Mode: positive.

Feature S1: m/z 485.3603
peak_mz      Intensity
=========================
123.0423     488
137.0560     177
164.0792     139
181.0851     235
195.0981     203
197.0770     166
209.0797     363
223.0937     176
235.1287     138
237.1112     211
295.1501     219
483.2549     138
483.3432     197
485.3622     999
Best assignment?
Best ion formula, uncertain: C29H50NaO4+. Another ion of the same compound would help confirm this. Retention time: 9.4 min.

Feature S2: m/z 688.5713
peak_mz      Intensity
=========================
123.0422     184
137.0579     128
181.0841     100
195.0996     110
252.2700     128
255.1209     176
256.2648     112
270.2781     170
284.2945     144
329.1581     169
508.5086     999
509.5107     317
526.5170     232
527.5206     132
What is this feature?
C39H78NO8+; most likely C39H77NO8 as [M+H]+. No structure assigned. Retention time: 9.6 min.

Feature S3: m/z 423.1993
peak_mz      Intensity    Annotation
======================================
123.0422     357
153.0548     999          C8H9O3+
154.0587     401
163.0710     138
179.0694     176
193.0837     257
195.1002     135
235.1319     162          C12H20NaO3+
237.1106     254
251.1273     157          C14H19O4+
293.1358     151          C14H22NaO5+
295.1505     181
421.2149     278
423.1994     136          C20H32NaO8+ precursor
Best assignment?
Best ion formula, uncertain: C20H32NaO8+. Estimated probability 0.77. Retention time: 9.8 min.

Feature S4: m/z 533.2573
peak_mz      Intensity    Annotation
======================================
121.0646     218
123.0417     999
137.0570     594
179.0686     288
181.0825     396
183.0623     243
193.0849     214
195.0982     438
197.0798     591
209.0795     230
211.0943     310          C9H16NaO4+
237.1106     272
255.1209     681
531.3643     379
What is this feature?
Best ion formula, uncertain: C23H42NaO12+. Another ion of the same compound would help confirm this. Estimated probability 0.50. Retention time: 10.9 min.

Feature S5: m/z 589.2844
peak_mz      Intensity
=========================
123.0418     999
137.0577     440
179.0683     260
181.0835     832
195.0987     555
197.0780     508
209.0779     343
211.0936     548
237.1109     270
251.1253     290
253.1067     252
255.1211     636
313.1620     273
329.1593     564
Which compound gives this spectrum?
Ranked ion formulas (unconfirmed): C26H46NaO13+ 0.09. Retention time: 11.6 min.

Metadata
Organism or sample type: Ceratotherium simum simum
Instrument: maXis
Preparation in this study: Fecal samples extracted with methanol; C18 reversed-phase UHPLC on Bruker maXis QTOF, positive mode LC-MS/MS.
Extract: methanol
Material: feces
Method: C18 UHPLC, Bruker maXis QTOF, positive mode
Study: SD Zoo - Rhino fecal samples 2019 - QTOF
